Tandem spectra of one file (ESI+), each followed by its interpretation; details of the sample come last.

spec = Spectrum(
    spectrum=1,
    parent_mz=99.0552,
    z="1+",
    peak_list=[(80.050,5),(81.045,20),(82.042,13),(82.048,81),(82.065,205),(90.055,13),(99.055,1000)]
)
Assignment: Tentative composition C4H7N2O+. Elutes at 11.1 min.

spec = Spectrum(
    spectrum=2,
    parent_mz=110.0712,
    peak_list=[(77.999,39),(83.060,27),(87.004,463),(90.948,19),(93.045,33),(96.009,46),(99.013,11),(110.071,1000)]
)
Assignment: Ion formula C5H8N3+; adduct and structure open. A better scan would help confirm this. Elutes at 10.8 min.

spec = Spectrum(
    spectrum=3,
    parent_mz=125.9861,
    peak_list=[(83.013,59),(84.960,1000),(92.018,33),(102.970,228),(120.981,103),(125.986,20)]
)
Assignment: Probably not a sample metabolite as such: calcium adduct ion, CaC3H4NO2+. Estimated probability 0.65. Elutes at 13.1 min.

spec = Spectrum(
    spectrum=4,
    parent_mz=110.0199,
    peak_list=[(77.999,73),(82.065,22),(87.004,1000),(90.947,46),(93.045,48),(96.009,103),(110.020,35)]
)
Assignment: Probably not a sample metabolite as such: magnesium adduct ion, MgC2H4N3O+. Estimated probability 0.92. Elutes at 10.4 min.

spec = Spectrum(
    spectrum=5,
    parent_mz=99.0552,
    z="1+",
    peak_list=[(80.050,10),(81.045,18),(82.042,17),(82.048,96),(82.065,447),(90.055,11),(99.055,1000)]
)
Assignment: Tentative composition C4H7N2O+. Elutes at 12.8 min.

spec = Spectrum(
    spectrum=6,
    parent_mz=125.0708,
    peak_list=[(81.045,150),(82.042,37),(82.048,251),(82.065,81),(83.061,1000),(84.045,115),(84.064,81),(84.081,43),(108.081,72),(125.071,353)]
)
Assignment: Likely formula C6H8N2O ([M+H]+, ion C6H9N2O+). Estimated probability 0.77. Elutes at 11.5 min.
Peaks:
- 125.071 C6H9N2O+ precursor
- 84.045 C4H6NO+ loss of C2H3N
- 83.061 C4H7N2+ loss of C2H2O
- 82.065 C5H8N+ loss of HNCO
- 81.045 C4H5N2+ loss of C2H4O

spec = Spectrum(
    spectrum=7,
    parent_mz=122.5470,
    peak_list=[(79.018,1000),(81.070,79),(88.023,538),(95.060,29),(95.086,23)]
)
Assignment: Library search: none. No formula scored well. Elutes at 10.4 min.

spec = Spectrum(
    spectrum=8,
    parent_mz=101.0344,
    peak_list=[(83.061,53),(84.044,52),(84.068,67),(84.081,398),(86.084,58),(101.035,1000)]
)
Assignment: Likely formula C3H4N2O2 ([M+H]+, ion C3H5N2O2+). Elutes at 12.4 min.

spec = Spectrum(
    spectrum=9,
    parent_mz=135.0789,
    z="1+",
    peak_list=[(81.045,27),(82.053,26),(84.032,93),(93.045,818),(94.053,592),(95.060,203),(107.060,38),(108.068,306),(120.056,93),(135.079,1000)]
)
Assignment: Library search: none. No formula scored well. Mass differences fit HCN to 108.068. Fragments with one fitting formula: 120.056 C6H6N3+, 95.060 C5H7N2+, 93.045 C5H5N2+. Elutes at 11.3 min.

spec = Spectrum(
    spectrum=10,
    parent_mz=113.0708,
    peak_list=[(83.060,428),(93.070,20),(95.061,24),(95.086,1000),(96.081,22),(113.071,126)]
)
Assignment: Likely formula C5H8N2O ([M+H]+, ion C5H9N2O+). Elutes at 10.6 min.

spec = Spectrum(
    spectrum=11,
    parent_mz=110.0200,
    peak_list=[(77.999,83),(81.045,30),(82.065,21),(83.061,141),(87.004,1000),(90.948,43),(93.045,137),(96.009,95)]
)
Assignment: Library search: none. No formula scored well. Elutes at 10.9 min.

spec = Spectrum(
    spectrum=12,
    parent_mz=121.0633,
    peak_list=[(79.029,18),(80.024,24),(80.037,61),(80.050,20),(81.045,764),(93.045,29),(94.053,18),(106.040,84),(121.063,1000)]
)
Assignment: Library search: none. No formula scored well. Fragments with one fitting formula: 106.040 C5H4N3+, 81.045 C4H5N2+. Elutes at 11.3 min.

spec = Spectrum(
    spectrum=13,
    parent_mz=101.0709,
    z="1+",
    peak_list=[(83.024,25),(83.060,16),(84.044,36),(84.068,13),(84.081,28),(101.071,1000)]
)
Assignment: Likely formula C4H8N2O ([M+H]+, ion C4H9N2O+). Estimated probability 0.85. Elutes at 10.9 min.
Peaks:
- 101.071 C4H9N2O+ precursor
- 84.044 C4H6NO+ loss of NH3
- 83.060 C4H7N2+ loss of H2O

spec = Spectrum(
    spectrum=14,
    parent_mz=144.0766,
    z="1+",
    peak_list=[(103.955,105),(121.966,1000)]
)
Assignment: Tentative composition C5H10N3O2+. Some main peaks are unassigned, so the spectrum may be mixed. Elutes at 12.1 min.

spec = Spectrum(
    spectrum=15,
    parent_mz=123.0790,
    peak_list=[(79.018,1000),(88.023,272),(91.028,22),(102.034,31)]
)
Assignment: Likely formula C8H10O ([M+H]+, ion C8H11O+). Estimated probability 0.84. Elutes at 13.1 min.
Chance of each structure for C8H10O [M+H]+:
- 4-Methylbenzyl alcohol, Cc1ccc(CO)cc1: 0.14
- 3-methylbenzyl alcohol, Cc1cccc(CO)c1: 0.03
- Benzyl methyl ether, COCc1ccccc1: 0.03
- something else: 0.80
Peaks:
- 79.018 C5H3O+ loss of C3H8

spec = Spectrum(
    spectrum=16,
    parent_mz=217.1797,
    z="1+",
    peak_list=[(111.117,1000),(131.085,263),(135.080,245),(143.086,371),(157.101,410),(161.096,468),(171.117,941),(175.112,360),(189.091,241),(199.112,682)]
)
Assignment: Likely formula C12H24O3 ([M+H]+, ion C12H25O3+). Elutes at 9.7 min.

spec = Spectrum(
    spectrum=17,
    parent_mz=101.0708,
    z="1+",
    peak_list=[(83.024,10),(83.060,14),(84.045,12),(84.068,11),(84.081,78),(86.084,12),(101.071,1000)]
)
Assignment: Likely formula C4H8N2O ([M+H]+, ion C4H9N2O+). Elutes at 12.9 min.

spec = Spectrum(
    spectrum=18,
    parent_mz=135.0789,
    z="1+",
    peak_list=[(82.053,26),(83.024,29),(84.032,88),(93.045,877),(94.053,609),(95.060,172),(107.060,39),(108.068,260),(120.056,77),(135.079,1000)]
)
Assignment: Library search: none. No formula scored well. Mass differences fit HCN to 108.068. Fragments with one fitting formula: 120.056 C6H6N3+, 95.060 C5H7N2+, 93.045 C5H5N2+. Elutes at 12.6 min.

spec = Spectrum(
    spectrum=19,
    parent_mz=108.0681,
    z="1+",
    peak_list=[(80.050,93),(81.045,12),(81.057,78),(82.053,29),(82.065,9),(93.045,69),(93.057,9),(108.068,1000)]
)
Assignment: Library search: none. No formula scored well. Mass differences fit HCN to 81.057. Fragments with one fitting formula: 93.045 C5H5N2+, 81.045 C4H5N2+, 80.050 C5H6N+. Elutes at 10.9 min.

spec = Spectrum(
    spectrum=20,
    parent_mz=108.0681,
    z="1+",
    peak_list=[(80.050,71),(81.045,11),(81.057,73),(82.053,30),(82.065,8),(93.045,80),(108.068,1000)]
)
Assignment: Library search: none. No formula scored well. Mass differences fit HCN to 81.057. Fragments with one fitting formula: 93.045 C5H5N2+, 81.045 C4H5N2+, 80.050 C5H6N+. Elutes at 13.0 min.

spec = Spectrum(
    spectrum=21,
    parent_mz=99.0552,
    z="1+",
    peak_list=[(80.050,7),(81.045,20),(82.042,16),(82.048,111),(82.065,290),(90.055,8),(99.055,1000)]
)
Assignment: Tentative composition C4H7N2O+. Elutes at 11.5 min.

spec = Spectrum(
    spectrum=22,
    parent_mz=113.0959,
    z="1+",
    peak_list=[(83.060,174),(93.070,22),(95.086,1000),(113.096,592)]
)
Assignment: Likely formula C7H12O ([M+H]+, ion C7H13O+). Estimated probability 0.84. Elutes at 10.6 min.
Chance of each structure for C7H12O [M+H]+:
- 2-methylcyclohexanone, CC1CCCCC1=O: 0.16
- something else: 0.84
Peaks:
- 113.096 C7H13O+ precursor
- 95.086 C7H11+ loss of H2O

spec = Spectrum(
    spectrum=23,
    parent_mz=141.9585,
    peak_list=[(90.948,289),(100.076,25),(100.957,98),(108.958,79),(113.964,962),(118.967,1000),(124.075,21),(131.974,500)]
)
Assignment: Reads as inorganic or metal-containing ion. Estimated probability 0.80. Elutes at 13.2 min.

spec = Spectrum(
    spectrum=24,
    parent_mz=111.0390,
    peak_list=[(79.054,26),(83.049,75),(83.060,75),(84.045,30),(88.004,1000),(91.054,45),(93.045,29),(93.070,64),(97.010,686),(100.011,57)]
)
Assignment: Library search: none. No formula scored well. Elutes at 10.2 min.

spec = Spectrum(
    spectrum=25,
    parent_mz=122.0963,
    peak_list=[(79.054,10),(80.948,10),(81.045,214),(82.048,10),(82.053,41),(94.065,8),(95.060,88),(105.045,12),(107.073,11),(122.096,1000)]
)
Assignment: Tentative composition C8H12N+. Elutes at 12.4 min.

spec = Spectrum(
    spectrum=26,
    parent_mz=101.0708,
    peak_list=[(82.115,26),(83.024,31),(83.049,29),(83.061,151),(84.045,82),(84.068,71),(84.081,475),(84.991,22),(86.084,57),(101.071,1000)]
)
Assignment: Likely formula C4H8N2O ([M+H]+, ion C4H9N2O+). Elutes at 11.3 min.

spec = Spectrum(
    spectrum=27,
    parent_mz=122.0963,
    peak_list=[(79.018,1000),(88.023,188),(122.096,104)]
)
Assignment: Tentative composition C8H12N+. Some main peaks are unassigned, so the spectrum may be mixed. Elutes at 13.3 min.

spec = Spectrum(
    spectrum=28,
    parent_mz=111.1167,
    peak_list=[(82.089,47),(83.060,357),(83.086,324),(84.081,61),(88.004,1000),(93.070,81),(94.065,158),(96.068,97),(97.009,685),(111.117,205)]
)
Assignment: Tentative composition C8H15+. Elutes at 10.9 min.

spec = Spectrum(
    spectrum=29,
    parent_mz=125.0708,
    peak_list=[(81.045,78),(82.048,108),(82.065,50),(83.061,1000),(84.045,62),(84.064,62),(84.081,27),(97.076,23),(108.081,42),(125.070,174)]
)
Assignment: Likely formula C6H8N2O ([M+H]+, ion C6H9N2O+). Estimated probability 0.79. Elutes at 11.2 min.
Peaks:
- 125.070 C6H9N2O+ precursor
- 84.045 C4H6NO+ loss of C2H3N
- 83.061 C4H7N2+ loss of C2H2O
- 82.065 C5H8N+ loss of HNCO
- 81.045 C4H5N2+ loss of C2H4O

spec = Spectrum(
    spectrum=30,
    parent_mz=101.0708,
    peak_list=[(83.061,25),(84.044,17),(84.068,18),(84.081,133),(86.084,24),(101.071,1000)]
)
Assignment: Likely formula C4H8N2O ([M+H]+, ion C4H9N2O+). Elutes at 12.0 min.

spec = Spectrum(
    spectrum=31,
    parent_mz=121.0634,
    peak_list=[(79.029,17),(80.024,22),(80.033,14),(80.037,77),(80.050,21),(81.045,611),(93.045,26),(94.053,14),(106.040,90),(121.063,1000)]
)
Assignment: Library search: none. No formula scored well. Fragments with one fitting formula: 106.040 C5H4N3+, 81.045 C4H5N2+. Elutes at 12.3 min.

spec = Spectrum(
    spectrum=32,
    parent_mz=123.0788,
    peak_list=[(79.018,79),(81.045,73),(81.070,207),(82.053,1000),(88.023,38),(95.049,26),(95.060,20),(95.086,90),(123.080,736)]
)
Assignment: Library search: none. No formula scored well. Fragments with one fitting formula: 95.086 C7H11+, 81.070 C6H9+, 81.045 C4H5N2+, 79.018 C5H3O+. Elutes at 10.8 min.

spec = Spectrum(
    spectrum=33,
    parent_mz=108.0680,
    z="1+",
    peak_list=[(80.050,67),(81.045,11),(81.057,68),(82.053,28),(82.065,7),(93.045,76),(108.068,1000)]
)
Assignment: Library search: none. No formula scored well. Mass differences fit HCN to 81.057. Fragments with one fitting formula: 93.045 C5H5N2+, 81.045 C4H5N2+, 80.050 C5H6N+. Elutes at 12.4 min.

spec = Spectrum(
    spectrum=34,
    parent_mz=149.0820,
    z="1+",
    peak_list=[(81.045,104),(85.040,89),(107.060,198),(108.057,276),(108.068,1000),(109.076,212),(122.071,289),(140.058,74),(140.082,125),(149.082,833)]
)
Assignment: Likely formula C7H8N4 ([M+H]+, ion C7H9N4+). Estimated probability 0.85. Elutes at 11.4 min.
Peaks:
- 149.082 C7H9N4+ precursor
- 122.071 C6H8N3+ loss of HCN
- 109.076 C6H9N2+ loss of CN2
- 108.068 C6H8N2+•
- 107.060 C6H7N2+ loss of CH2N2
- 81.045 C4H5N2+ loss of C3H4N2

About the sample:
Mass spectrometer: Q Exactive
Run type: pooled QC
Method: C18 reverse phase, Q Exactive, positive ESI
Project: Lab ETNP 2017 and 2018
MassIVE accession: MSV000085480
